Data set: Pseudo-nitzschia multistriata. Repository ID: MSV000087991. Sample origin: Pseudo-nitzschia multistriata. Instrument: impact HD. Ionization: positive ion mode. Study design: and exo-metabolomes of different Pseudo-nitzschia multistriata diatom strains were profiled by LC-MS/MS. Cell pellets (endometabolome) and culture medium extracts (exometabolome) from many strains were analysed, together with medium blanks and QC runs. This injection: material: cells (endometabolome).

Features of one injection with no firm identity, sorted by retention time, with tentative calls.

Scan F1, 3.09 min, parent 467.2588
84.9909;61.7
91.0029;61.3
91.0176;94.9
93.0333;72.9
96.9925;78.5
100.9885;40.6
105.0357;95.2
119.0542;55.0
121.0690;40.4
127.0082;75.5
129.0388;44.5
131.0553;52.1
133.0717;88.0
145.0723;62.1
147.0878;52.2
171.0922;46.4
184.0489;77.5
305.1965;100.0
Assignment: Low-mass fragments fit 171.0922 C11H11N2+, 93.0333 C6H5O+. No formula scored well. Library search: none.

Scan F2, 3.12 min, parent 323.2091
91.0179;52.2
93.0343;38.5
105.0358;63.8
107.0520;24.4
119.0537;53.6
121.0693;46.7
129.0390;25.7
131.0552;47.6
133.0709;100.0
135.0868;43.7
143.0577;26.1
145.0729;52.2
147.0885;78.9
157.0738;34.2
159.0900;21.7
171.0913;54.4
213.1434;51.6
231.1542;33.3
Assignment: Low-mass fragments fit 171.0913 C11H11N2+. No formula scored well. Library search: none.

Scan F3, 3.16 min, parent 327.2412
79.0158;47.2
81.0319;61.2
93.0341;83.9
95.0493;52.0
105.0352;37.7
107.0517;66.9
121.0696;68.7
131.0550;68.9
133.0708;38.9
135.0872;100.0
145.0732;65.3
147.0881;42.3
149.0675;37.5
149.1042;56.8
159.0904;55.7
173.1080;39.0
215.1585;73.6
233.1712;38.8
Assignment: Low-mass fragments fit 95.0493 C6H7O+. No formula scored well. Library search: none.

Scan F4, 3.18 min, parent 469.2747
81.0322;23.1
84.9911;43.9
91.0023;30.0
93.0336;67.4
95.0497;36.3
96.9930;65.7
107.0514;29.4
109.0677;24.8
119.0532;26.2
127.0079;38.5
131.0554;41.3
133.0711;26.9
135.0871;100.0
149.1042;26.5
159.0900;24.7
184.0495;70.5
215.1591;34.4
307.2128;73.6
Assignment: Low-mass fragments fit 95.0497 C6H7O+, 93.0336 C6H5O+. No formula scored well. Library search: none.

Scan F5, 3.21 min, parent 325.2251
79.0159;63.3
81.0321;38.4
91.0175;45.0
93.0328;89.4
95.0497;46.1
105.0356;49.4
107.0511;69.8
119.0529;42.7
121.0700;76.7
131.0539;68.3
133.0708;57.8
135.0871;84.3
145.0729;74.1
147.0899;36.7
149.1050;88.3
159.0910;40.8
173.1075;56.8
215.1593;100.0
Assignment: Low-mass fragments fit 173.1075 C11H13N2+, 95.0497 C6H7O+. No formula scored well. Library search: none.

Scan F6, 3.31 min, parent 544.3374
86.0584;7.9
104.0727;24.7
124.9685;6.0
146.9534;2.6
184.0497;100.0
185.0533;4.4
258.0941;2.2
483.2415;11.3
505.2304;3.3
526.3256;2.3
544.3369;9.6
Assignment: Ranked ion formulas (unconfirmed): C26H52NNaO7P+, score 0.35. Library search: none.

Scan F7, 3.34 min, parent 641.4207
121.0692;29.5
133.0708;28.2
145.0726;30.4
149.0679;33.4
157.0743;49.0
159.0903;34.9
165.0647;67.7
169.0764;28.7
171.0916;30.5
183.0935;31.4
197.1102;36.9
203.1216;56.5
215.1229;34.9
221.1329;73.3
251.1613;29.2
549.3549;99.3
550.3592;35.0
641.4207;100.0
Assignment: Low-mass fragments fit 171.0916 C11H11N2+, 169.0764 C11H9N2+. No formula scored well. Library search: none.

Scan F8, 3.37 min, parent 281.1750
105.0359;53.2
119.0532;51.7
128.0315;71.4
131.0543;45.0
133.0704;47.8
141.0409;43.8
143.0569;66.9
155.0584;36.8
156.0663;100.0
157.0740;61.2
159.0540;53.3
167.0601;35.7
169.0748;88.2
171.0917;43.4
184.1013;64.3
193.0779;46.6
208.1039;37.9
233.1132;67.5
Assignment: Low-mass fragments fit 171.0917 C11H11N2+. No formula scored well. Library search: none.

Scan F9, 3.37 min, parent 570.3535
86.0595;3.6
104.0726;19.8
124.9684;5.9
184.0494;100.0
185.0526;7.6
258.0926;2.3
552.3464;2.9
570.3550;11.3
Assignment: Ranked ion formulas (unconfirmed): C28H54NNaO7P+, score 0.35. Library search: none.

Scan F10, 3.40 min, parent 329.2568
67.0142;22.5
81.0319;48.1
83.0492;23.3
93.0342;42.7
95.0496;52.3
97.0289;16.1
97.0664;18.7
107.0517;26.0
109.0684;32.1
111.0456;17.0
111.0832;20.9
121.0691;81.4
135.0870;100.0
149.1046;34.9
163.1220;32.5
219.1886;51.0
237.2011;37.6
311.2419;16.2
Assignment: Low-mass fragments fit 97.0289 C5H5O2+, 95.0496 C6H7O+, 83.0492 C5H7O+. No formula scored well. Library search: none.

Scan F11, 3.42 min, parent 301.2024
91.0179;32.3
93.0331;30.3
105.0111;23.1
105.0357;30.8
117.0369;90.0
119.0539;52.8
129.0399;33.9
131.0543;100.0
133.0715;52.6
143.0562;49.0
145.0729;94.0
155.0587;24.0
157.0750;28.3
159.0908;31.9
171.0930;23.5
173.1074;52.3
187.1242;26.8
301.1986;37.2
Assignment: Low-mass fragments fit 173.1074 C11H13N2+, 93.0331 C6H5O+. No formula scored well. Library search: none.

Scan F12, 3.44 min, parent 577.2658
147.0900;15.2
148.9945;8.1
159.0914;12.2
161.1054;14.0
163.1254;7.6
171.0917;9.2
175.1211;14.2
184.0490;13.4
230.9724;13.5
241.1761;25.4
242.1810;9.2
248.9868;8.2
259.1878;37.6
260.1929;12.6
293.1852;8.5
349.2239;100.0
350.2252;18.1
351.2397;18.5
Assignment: Low-mass fragments fit 171.0917 C11H11N2+, 159.0914 C10H11N2+. No formula scored well. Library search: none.

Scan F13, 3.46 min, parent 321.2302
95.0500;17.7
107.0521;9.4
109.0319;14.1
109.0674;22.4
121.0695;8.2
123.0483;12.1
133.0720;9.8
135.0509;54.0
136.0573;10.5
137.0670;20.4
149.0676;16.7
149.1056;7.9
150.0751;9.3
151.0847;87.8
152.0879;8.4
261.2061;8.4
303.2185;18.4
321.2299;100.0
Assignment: Neutral losses: H2O to 303.2185. No formula scored well. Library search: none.

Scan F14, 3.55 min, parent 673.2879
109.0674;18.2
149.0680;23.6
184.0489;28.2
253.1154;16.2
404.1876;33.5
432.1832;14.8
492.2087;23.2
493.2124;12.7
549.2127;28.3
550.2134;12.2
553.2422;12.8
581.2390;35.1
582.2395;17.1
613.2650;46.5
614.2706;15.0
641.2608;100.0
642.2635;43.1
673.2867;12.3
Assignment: Likely formula C36H40N4O9 ([M+H]+, ion C36H41N4O9+).
Peak formulas, by exact mass: m/z 673.2867 C36H41N4O9+ (precursor); m/z 641.2608 C35H37N4O8+ (CH4O lost); m/z 613.2650 C34H37N4O7+ (C2H4O2 lost); m/z 581.2390 C33H33N4O6+ (C3H8O3 lost); m/z 553.2422 C31H37O9+ (C5H4N4 lost); m/z 549.2127 C31H33O9+ (C5H8N4 lost); m/z 493.2124 C31H29N2O4+ (C5H12N2O5 lost); m/z 492.2087 C34H26N3O+ (C2H15NO8 lost); m/z 432.1832 C29H24N2O2+•; m/z 404.1876 C28H24N2O+•

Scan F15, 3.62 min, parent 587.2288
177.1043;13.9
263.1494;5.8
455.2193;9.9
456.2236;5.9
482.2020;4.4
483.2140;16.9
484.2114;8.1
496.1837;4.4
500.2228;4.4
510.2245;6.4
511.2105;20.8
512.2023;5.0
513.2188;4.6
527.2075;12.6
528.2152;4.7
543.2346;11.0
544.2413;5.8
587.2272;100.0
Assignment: Neutral losses: C2H4O2 to 527.2075. No formula scored well. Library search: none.

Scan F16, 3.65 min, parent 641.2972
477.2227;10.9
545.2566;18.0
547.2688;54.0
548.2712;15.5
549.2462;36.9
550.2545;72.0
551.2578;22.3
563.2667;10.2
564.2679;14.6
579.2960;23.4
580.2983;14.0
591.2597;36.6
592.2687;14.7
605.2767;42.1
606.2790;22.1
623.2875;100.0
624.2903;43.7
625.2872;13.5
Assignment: No formula scored well. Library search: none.

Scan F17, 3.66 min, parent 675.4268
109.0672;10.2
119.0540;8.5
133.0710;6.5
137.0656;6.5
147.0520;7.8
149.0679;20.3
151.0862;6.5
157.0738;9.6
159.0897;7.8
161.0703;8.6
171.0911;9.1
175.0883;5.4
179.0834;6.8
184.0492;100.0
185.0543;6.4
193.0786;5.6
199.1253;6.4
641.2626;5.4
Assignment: Low-mass fragments fit 171.0911 C11H11N2+, 151.0862 C8H11N2O+. No formula scored well. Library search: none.

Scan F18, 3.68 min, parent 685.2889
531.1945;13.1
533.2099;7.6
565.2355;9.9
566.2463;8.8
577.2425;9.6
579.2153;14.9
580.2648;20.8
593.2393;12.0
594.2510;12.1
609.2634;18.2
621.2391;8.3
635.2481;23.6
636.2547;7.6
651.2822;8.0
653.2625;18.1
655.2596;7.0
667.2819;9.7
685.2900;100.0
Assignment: Likely formula C37H40N4O9 ([M+H]+, ion C37H41N4O9+). A better scan would help confirm this.
Peak formulas, by exact mass: m/z 685.2900 C37H41N4O9+ (precursor); m/z 653.2625 C36H37N4O8+ (CH4O lost); m/z 635.2481 C36H35N4O7+ (CH6O2 lost); m/z 593.2393 C34H33N4O6+ (C3H8O3 lost); m/z 580.2648 C31H38N3O8+ (C6H3NO lost); m/z 577.2425 C33H37O9+ (C4H4N4 lost); m/z 533.2099 C36H27N3O2+•

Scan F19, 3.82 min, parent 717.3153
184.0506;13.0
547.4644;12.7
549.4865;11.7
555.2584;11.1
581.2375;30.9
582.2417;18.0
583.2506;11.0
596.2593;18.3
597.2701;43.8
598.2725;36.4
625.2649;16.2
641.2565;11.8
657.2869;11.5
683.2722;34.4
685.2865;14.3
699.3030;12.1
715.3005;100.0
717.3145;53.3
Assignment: Neutral losses: H2O to 699.3030, CH4O to 685.2865. Ranked ion formulas (unconfirmed): C39H49N4O5S2+, score 0.82. If right, neutral C39H48N4O5S2, [M+H]+. Assuming C39H49N4O5S2+: main product ions: 699.3030 C39H47N4O4S2+, 685.2865 C38H45N4O4S2+, 683.2722 C38H43N4O4S2+, 625.2649 C36H41N4O2S2+, 598.2725 C35H40N3O4S+, 582.2417 C34H36N3O4S+, 184.0506 C10H6N3O+. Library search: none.

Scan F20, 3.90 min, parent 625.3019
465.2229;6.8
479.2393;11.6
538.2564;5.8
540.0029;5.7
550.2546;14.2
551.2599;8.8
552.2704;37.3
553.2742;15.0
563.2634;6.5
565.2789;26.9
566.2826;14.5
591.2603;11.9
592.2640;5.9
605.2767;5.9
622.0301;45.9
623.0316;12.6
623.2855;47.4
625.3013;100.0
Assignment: Tentative composition C36H41N4O6+. A better scan would help confirm this.

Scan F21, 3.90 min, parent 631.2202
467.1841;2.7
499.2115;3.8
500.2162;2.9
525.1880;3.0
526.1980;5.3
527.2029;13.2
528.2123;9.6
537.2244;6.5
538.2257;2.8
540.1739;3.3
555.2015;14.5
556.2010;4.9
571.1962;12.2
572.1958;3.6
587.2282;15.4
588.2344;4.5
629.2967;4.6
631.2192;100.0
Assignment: Likely formula C36H30N4O7 ([M+H]+, ion C36H31N4O7+).
Candidates for C36H30N4O7 [M+H]+, with the chance of each: C=CC1=C(C(=O)OC)c2cc3[nH]c(cc4nc(c5c6[nH]c(cc1n2)c(C)c6C(=O)C5C(=O)OC)C(C=CC(=O)O)=C4C)c(C)c3C=C, p=0.22; something else, p=0.78
Peak formulas, by exact mass: m/z 631.2192 C36H31N4O7+ (precursor); m/z 587.2282 C35H31N4O5+ (CO2 lost); m/z 572.1958 C35H28N2O6+•; m/z 571.1962 C34H27N4O5+ (C2H4O2 lost); m/z 556.2010 C35H28N2O5+•; m/z 555.2015 C34H27N4O4+ (C2H4O3 lost); m/z 526.1980 C30H28N3O6+ (C6H3NO lost); m/z 525.1880 C30H27N3O6+•

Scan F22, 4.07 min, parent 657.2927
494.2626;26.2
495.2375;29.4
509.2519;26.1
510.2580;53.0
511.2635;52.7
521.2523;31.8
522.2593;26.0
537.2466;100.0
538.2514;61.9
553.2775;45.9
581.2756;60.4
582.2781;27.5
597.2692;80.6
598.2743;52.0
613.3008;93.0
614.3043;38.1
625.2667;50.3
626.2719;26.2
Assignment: Tentative composition C36H41N4O8+. Another ion of the same compound would help confirm this.
Peak formulas, by exact mass: m/z 626.2719 C35H38N4O7+•; m/z 625.2667 C35H37N4O7+ (CH4O lost); m/z 613.3008 C35H41N4O6+ (CO2 lost); m/z 597.2692 C34H37N4O6+ (C2H4O2 lost); m/z 581.2756 C34H37N4O5+ (C2H4O3 lost); m/z 522.2593 C29H36N3O6+ (C7H5NO2 lost); m/z 521.2523 C31H37O7+ (C5H4N4O lost); m/z 511.2635 C35H33N3O+•

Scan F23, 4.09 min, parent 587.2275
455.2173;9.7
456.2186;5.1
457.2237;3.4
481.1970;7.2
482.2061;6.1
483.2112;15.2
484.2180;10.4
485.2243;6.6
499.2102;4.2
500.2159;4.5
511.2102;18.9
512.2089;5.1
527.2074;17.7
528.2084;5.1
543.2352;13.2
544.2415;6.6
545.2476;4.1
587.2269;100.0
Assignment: Neutral losses: CO2 to 543.2352. Ranked ion formulas (unconfirmed): C26H39N2O11S+, score 0.09. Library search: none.

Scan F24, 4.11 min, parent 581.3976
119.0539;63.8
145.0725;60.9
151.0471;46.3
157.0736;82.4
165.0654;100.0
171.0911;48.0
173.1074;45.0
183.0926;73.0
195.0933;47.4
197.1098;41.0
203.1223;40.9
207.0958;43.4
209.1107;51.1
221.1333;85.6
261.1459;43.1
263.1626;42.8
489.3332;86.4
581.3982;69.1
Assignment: Low-mass fragments fit 173.1074 C11H13N2+, 171.0911 C11H11N2+. No formula scored well. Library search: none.

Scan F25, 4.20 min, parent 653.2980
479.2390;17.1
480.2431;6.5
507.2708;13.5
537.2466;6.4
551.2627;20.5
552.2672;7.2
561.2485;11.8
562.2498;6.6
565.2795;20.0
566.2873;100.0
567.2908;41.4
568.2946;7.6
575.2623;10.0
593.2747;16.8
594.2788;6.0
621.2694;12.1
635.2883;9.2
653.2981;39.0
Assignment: Likely formula C37H40N4O7 ([M+H]+, ion C37H41N4O7+).
